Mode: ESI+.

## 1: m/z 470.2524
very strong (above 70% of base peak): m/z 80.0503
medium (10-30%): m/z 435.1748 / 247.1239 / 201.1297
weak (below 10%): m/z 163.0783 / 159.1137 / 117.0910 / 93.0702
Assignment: By mass alone: 93.0702 C7H9+, 80.0503 C5H6N+. Retention 5.1 min.

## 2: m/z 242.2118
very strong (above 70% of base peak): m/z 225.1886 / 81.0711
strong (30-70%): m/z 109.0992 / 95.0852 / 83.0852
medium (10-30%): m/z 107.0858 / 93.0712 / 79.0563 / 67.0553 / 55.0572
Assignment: Ion formula C14H28NO2+; adduct and structure open. Retention 5.3 min.
Peaks: 67.0553: C5H7+ | 81.0711: C6H9+ | 83.0852: C6H11+ | 93.0712: C7H9+ | 95.0852: C7H11+ | 107.0858: C8H11+

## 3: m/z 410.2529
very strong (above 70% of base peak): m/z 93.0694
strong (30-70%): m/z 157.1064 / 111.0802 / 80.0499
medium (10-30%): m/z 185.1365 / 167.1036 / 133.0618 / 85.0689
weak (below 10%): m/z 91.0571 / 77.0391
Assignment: Tentative composition C22H36NO6+. Retention 5.4 min.
Peaks: 77.0391: C6H5+ | 93.0694: C7H9+ | 111.0802: C7H11O+

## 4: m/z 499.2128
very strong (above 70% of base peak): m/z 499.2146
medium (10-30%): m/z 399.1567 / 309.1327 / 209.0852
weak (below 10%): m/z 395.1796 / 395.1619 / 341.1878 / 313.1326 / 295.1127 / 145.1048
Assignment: Ion formula C22H36NaO11+; adduct and structure open. Another ion of the same compound would help confirm this. Retention 5.1 min.

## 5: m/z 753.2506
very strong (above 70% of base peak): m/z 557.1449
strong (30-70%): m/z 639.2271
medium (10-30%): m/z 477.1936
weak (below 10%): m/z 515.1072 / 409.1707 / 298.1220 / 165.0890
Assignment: Tentative formulas, best first: C40H42NaO13+, score 0.21. Retention 5.4 min.

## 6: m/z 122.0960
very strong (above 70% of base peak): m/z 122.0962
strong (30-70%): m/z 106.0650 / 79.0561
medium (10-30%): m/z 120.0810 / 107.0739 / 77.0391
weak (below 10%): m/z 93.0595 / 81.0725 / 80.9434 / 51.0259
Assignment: Ion C8H12N+, likely [M+H]+ of C8H11N; structure open. Retention 5.5 min.
Chance of each structure for C8H11N [M+H]+: 2,4,6-Trimethylpyridine, Cc1cc(C)nc(C)c1, p=0.10 | 3,5-Xylidine, Cc1cc(C)cc(N)c1, p=0.04 | 2,3-Xylidine, Cc1cccc(N)c1C, p=0.03 | 2,4-Dimethylaniline, Cc1ccc(N)c(C)c1, p=0.03 | not listed, p=0.80
Peaks: 77.0391: C6H5+ (C2H7N lost) | 106.0650: C7H8N+ (CH4 lost) | 122.0962: C8H12N+ precursor

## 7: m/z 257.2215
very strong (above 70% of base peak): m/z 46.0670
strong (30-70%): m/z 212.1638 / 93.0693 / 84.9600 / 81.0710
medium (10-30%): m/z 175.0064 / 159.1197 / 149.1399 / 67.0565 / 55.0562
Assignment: Neutral losses: C2H7N to 212.1638. By mass alone: 81.0710 C6H9+. Retention 4.3 min.

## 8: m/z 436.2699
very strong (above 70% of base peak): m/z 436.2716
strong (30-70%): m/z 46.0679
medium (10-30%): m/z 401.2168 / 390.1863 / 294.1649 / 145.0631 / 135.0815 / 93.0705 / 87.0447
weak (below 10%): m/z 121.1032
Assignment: By mass alone: 93.0705 C7H9+, 87.0447 C4H7O2+. Retention 5.1 min.

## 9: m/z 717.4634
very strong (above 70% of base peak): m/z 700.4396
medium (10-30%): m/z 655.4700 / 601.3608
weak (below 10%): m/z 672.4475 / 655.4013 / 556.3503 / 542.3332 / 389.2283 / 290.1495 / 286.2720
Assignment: Neutral losses: NH3 to 700.4396. Tentative formulas, best first: C40H65N2O9+, score 0.19. Retention 5.8 min.

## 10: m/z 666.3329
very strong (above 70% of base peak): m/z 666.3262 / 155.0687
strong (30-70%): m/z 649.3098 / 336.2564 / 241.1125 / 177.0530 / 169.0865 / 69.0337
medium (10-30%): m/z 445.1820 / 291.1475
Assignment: Neutral losses: NH3 to 649.3098. Retention 5.6 min.

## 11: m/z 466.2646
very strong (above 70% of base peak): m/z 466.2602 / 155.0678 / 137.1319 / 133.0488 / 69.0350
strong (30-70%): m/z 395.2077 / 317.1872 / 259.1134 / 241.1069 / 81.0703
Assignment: Ion C21H40NO10+, likely [M+NH4]+ of C21H36O10; structure open. Retention 4.2 min.
Chance of each structure for C21H36O10 [M+NH4]+: Acuminoside, CC(C)=CCCC(C)=CCOC1OC(COC2OCC(O)(CO)C2O)C(O)C(O)C1O, p=0.15 | CC1(C)C2CCC1(C)C(OC1OC(COC3OCC(O)(CO)C3O)C(O)C(O)C1O)C2, p=0.10 | CC1(C)C2CCC(C2)C1COC1OC(COC2OCC(O)(CO)C2O)C(O)C(O)C1O, p=0.04 | CC(C)=CCCC(C)=CCOC1OC(CO)C(O)C(O)C1OC1OC(CO)C(O)C1O, p=0.03 | not listed, p=0.68
Peaks: 69.0350: C4H5O+ | 81.0703: C6H9+ | 133.0488: C5H9O4+ | 137.1319: C10H17+ | 241.1069: C12H17O5+ | 395.2077: C21H31O7+ (H9NO3 lost) | 466.2602: C21H40NO10+ precursor

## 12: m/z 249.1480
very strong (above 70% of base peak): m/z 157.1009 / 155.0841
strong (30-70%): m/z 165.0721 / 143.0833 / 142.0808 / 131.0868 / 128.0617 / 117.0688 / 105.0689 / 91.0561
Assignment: Ion formula C15H21O3+; adduct and structure open. Much of the strong signal is not assigned to this ion. Retention 4.8 min.

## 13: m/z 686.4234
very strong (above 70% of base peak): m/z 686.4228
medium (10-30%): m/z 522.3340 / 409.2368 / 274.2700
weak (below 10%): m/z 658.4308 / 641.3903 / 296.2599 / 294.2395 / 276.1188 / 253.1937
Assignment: Neutral losses: CO to 658.4308. Retention 5.7 min.

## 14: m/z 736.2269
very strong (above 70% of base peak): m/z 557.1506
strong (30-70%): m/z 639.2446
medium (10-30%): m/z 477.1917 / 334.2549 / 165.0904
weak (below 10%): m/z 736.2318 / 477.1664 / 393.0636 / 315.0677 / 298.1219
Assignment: Tentative formulas, best first: C28H43NNaO20+, score 0.13. Retention 5.3 min.

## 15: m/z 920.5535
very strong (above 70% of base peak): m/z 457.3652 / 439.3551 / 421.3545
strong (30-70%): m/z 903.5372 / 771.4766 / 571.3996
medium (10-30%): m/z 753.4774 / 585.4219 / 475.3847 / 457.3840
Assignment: Tentative composition C46H82NO17+. Class: Steroids and steroid derivatives. Retention 5.1 min.
Peaks: 421.3545: C23H49O6+ | 439.3551: C30H47O2+ | 457.3652: C30H49O3+ | 457.3840: C34H49+ | 585.4219: C29H61O11+ | 753.4774: C41H69O12+ | 903.5372: C46H79O17+ (NH3 lost)

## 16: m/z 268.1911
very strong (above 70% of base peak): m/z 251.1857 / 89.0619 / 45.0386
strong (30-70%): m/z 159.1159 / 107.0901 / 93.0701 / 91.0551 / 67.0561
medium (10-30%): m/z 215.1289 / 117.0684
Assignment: Ion formula C15H26NO3+; adduct and structure open. Retention 4.6 min.

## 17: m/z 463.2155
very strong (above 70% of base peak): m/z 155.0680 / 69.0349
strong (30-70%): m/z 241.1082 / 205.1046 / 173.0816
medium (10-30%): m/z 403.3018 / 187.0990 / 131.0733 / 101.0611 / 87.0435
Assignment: Ion C21H35O11+, likely [M+H]+ of C21H34O11; structure open. Class: Carboxylic acids and derivatives. Retention 4.7 min.
Chance of each structure for C21H34O11 [M+H]+: COC(=O)CC(C)OC(=O)CC(C)OC(=O)CC(C)OC(=O)CC(C)OC(=O)CC(C)O (in silico), p=0.19 | not listed, p=0.81
Peaks: 69.0349: C4H5O+ | 87.0435: C4H7O2+ | 101.0611: C5H9O2+ | 173.0816: C8H13O4+ | 241.1082: C12H17O5+

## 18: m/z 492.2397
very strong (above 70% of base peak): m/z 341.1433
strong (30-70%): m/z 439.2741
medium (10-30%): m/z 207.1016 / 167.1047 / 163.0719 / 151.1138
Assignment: Tentative composition C29H34NO6+. Another ion of the same compound would help confirm this. Retention 5.6 min.
Peaks: 207.1016: C12H15O3+

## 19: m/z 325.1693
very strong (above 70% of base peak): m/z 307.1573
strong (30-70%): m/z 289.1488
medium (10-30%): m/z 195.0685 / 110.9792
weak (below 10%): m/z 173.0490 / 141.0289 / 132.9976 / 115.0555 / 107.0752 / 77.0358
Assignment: Neutral losses: H2O to 307.1573, 2 H2O to 289.1488. Tentative formulas, best first: C15H25N4O2S+, score 0.11. Retention 5.2 min.

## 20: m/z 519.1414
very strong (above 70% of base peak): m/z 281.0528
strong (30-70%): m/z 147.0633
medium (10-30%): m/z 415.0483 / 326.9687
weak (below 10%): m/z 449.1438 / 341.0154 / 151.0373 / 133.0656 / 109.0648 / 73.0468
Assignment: Likely siloxane background ion. Retention 4.4 min.

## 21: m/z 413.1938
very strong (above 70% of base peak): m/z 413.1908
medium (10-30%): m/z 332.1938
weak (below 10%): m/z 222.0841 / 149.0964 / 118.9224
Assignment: Ion formula C22H30NaO6+; adduct and structure open. Another ion of the same compound would help confirm this. Retention 5.5 min.

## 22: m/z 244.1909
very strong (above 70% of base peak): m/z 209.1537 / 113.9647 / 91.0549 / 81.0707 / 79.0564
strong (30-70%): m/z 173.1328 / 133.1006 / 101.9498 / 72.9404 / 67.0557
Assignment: Ion formula C13H26NO3+; adduct and structure open. Retention 4.0 min.

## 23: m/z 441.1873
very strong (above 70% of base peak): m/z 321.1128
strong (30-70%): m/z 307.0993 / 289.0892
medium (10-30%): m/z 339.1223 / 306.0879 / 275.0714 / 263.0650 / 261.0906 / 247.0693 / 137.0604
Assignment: Ion C25H29O7+, likely [M+H]+ of C25H28O7; structure open. Retention 5.5 min.
Chance of each structure for C25H28O7 [M+H]+: COc1cc(C2Oc3c(OC)cc(C=CC=O)cc3C2COC(=O)CC(C)C)ccc1O, p=0.46 | not listed, p=0.54
Peaks: 137.0604: C8H9O2+ | 261.0906: C18H13O2+ | 307.0993: C19H15O4+ | 321.1128: C20H17O4+ | 339.1223: C20H19O5+

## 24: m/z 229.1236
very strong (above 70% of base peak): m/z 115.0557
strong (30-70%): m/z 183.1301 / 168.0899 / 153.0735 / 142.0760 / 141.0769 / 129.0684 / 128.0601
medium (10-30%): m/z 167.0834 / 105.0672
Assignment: Tentative composition C15H17O2+. Retention 3.9 min.

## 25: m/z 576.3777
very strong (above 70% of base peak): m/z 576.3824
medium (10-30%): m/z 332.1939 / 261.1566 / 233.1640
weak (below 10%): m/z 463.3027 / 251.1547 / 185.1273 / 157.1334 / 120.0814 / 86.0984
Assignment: Tentative composition C30H50N5O6+. Retention 5.0 min.
Peaks: 120.0814: C8H10N+ | 157.1334: C8H17N2O+ | 233.1640: C14H21N2O+ | 251.1547: C17H19N2+ | 261.1566: C10H21N4O4+ | 332.1939: C13H26N5O5+ | 576.3824: C30H50N5O6+ precursor

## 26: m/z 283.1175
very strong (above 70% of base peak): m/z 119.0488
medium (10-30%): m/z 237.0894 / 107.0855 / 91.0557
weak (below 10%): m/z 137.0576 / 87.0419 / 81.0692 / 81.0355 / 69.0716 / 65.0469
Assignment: Neutral losses: C6H8O6 to 107.0855. Tentative formulas, best first: C15H15N4O2+, score 0.09. Retention 5.3 min.

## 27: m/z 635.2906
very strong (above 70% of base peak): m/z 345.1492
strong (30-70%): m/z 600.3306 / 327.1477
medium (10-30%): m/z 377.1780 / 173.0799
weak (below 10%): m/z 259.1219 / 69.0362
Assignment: Ion C29H47O15+, likely [M+H]+ of C29H46O15; structure open. Class: Carboxylic acids and derivatives. Another ion of the same compound would help confirm this. Retention 5.3 min.
Peaks: 173.0799: C8H13O4+ | 345.1492: C23H21O3+ | 377.1780: C17H29O9+

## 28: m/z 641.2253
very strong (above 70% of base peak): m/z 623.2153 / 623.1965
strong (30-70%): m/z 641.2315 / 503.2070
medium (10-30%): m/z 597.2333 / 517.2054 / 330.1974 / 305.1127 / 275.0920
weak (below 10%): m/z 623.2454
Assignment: Neutral losses: H2O to 623.2153, CO2 to 597.2333. Retention 5.1 min.

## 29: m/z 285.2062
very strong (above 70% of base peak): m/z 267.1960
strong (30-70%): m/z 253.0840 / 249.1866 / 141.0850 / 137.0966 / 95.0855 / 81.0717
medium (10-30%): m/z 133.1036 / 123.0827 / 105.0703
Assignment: Ion C16H29O4+, likely [M+H]+ of C16H28O4; structure open. Retention 5.4 min.
Peaks: 95.0855: C7H11+ | 105.0703: C8H9+ | 137.0966: C9H13O+ | 249.1866: C16H25O2+ (2 H2O lost) | 267.1960: C16H27O3+ (H2O lost)

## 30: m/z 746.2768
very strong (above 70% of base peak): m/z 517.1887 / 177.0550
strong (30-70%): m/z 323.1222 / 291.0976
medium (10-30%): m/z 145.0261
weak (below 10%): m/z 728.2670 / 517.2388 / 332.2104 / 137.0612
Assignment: Tentative formulas, best first: C35H44N3O15+, score 0.25. Retention 4.4 min.

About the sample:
Source given for the study: unidentified soil organisms
Acquired on: TripleTOF 5600
Study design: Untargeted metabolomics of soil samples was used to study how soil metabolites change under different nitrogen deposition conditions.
Method: positive mode, TripleTOF 5600
Material: soil
Title: Nitrogen deposition soil samples
